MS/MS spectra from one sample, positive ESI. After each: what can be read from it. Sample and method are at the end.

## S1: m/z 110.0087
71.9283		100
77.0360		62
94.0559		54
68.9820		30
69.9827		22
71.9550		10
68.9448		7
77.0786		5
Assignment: Reads as inorganic or metal-containing ion. This scan alone may not settle the call. It comes off at 3.3 min.

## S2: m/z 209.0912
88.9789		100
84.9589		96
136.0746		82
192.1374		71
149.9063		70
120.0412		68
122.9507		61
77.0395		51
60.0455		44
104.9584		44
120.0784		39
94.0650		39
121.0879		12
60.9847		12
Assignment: Ion formula C10H13N2O3+; adduct and structure open. This scan alone may not settle the call. Some main peaks are unassigned, so the spectrum may be mixed. It comes off at 3.3 min.

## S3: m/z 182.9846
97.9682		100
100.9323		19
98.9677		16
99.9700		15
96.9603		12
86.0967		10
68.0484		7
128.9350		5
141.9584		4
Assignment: Reads as inorganic or metal-containing ion. It comes off at 3.3 min.

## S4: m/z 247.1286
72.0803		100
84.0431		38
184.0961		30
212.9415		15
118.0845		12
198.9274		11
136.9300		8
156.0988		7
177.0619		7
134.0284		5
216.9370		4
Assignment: [M+H]+ of C10H18N2O5; probably Val-Glu, CC(C)C(N)C(=O)NC(CCC(=O)O)C(=O)O or a near isomer. Likely class: Carboxylic acids and derivatives. This scan alone may not settle the call. It comes off at 3.3 min.
Candidates for C10H18N2O5 [M+H]+, with the chance of each: Val-Glu, CC(C)C(N)C(=O)NC(CCC(=O)O)C(=O)O (0.31) | gamma-glutamylvaline, CC(C)C(NC(=O)CCC(N)C(=O)O)C(=O)O (0.21) | something else (0.48)
Fragment ions: m/z 184.0961 C9H14NO3+ | m/z 72.0803 C4H10N+

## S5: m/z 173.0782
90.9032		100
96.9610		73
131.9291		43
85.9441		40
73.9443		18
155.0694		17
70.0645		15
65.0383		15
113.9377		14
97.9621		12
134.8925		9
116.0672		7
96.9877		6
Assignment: Reads as inorganic or metal-containing ion. This scan alone may not settle the call. It comes off at 3.3 min.

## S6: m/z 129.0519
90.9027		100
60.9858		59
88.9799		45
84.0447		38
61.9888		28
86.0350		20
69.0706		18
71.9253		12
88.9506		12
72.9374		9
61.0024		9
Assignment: Reads as inorganic or metal-containing ion. It comes off at 3.3 min.

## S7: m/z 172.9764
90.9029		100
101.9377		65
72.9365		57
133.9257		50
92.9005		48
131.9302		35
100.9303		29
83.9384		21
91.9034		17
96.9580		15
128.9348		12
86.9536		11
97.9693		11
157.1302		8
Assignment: Reads as inorganic or metal-containing ion. It comes off at 3.4 min.

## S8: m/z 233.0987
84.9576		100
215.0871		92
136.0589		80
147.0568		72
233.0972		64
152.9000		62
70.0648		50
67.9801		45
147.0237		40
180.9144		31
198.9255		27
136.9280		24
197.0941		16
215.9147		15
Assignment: Neutral losses: H2O to 215.0871. Fragments with one fitting formula: 70.0648 C4H8N+. It comes off at 3.4 min.

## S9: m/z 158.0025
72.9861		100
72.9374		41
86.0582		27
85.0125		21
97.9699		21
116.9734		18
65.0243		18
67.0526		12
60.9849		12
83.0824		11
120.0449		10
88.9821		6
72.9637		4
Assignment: Reads as inorganic or metal-containing ion. This scan alone may not settle the call. It comes off at 3.4 min.

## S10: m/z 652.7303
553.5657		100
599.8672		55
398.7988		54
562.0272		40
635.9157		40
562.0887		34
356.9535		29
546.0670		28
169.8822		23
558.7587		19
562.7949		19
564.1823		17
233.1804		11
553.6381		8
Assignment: Reads as inorganic or metal-containing ion. It comes off at 3.5 min.

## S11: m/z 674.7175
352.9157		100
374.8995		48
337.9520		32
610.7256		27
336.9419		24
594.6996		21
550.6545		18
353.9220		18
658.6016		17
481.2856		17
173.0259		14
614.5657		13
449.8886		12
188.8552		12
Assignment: Reads as inorganic or metal-containing ion. It comes off at 3.5 min.

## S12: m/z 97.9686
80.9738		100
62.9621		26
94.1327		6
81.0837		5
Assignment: Reads as inorganic or metal-containing ion. It comes off at 3.5 min.

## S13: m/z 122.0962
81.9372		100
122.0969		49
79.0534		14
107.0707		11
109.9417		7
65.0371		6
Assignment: Ion formula C8H12N+; adduct and structure open. Some main peaks are unassigned, so the spectrum may be mixed. It comes off at 3.5 min.

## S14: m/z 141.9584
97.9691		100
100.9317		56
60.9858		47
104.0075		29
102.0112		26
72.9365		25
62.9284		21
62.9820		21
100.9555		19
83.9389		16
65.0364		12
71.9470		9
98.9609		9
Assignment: Reads as inorganic or metal-containing ion. It comes off at 3.6 min.

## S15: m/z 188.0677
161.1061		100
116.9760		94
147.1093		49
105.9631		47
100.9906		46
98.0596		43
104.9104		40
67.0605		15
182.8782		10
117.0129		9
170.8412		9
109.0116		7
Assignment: Ion formula C9H11NNaO2+; adduct and structure open. Another ion of the same compound would help confirm this. Some main peaks are unassigned, so the spectrum may be mixed. It comes off at 3.6 min.

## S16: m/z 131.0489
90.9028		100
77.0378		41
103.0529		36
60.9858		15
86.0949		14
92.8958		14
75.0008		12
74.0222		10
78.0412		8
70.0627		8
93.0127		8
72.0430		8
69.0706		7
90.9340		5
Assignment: Neutral losses: CO to 103.0529. Fragments with one fitting formula: 77.0378 C6H5+, 69.0706 C5H9+. It comes off at 3.6 min.

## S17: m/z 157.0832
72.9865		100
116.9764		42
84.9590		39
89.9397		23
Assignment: Reads as inorganic or metal-containing ion. This scan alone may not settle the call. It comes off at 3.6 min.

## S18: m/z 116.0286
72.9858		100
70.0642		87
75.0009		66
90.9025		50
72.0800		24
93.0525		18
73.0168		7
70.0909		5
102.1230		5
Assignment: Not annotated. It comes off at 3.6 min.

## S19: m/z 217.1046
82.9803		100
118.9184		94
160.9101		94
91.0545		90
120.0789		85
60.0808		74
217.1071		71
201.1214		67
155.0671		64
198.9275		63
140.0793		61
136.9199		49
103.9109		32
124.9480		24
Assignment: Fragments with one fitting formula: 91.0545 C7H7+, 60.0808 C3H10N+. It comes off at 3.6 min.

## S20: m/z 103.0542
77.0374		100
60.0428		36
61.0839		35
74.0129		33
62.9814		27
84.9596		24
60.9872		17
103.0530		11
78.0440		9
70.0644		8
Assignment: Ion formula C8H7+; adduct and structure open. This scan alone may not settle the call. Some main peaks are unassigned, so the spectrum may be mixed. It comes off at 3.7 min.

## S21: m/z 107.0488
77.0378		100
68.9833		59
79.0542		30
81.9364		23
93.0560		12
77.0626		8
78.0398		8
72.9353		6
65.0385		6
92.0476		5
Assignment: Ion formula probably C7H7O+. This scan alone may not settle the call. It comes off at 3.7 min.
Fragment ions: m/z 79.0542 C6H7+ | m/z 77.0378 C6H5+ | m/z 65.0385 C5H5+

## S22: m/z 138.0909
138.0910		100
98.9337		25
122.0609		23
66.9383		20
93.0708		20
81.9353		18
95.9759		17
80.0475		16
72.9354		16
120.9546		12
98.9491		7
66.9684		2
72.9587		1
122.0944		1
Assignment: Ion C8H12NO+, likely [M+H]+ of C8H11NO; structure open. It comes off at 3.7 min.

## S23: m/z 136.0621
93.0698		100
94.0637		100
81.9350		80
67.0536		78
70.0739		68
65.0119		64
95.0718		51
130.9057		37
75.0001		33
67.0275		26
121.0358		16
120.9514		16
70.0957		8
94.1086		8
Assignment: Ion formula probably C5H6N5+. This scan alone may not settle the call. Some main peaks are unassigned, so the spectrum may be mixed. It comes off at 3.7 min.

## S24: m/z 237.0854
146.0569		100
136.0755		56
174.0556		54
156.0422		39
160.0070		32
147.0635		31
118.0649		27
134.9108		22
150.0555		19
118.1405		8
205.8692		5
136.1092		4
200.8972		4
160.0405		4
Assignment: Tentatively Formylkynurenine, NC(CC(=O)c1ccccc1NC=O)C(=O)O (C11H12N2O4, [M+H]+). This scan alone may not settle the call. It comes off at 3.7 min.
Candidates for C11H12N2O4 [M+H]+, with the chance of each: Formylkynurenine, NC(CC(=O)c1ccccc1NC=O)C(=O)O (0.53) | 4-(2-aminophenyl)-2-formamido-4-oxobutanoic acid, Nc1ccccc1C(=O)CC(NC=O)C(=O)O (0.03) | something else (0.44)
Fragment ions: m/z 174.0556 C10H8NO2+ | m/z 156.0422 C7H8O4+• | m/z 150.0555 C8H8NO2+ | m/z 136.0755 C8H10NO+ | m/z 118.0649 C8H8N+

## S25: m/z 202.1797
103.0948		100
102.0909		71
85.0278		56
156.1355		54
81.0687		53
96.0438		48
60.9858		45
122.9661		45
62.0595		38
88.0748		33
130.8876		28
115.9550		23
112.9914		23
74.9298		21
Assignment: Ion C11H24NO2+, likely [M+H]+ of C11H23NO2; structure open. Some main peaks are unassigned, so the spectrum may be mixed. It comes off at 3.7 min.

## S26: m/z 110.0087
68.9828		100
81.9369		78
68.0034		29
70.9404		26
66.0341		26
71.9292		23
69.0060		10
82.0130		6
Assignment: Reads as inorganic or metal-containing ion. It comes off at 3.8 min.

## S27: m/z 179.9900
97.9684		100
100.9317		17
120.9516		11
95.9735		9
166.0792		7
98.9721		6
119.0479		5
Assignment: Reads as inorganic or metal-containing ion. It comes off at 3.8 min.

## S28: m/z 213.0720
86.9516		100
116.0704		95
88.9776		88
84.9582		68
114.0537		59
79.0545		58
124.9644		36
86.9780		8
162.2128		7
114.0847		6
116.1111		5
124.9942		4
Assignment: No annotation. It comes off at 3.8 min.

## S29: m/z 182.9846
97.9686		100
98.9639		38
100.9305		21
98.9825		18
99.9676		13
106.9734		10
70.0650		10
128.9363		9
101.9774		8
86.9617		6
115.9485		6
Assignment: Reads as inorganic or metal-containing ion. It comes off at 3.8 min.

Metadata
Organism: Homo sapiens
Mass spectrometer: 6540 Q-TOF LC/MS
Study design: Human MAIT cells from healthy donors were stimulated for 16 h with cytokines (IL-12/IL-18), anti-CD3/CD28 antibodies or both, and compared with unstimulated cells. The study asks how TCR-dependent and TCR-independent stimulation change the intracellular metabolome.
Sample: treatment: unstimulated control; time: 16 h; material: MAIT cells (CD161+ TCR Va7.2+), intracellular extract
Study: Metabolomics Workbench ST001653 - GNPS Mucosal-Associated-Invariant-T (MAIT) cells stimulated with IL-12/IL-12, anti-CD3/CD28 or both for 16 hours
Tags: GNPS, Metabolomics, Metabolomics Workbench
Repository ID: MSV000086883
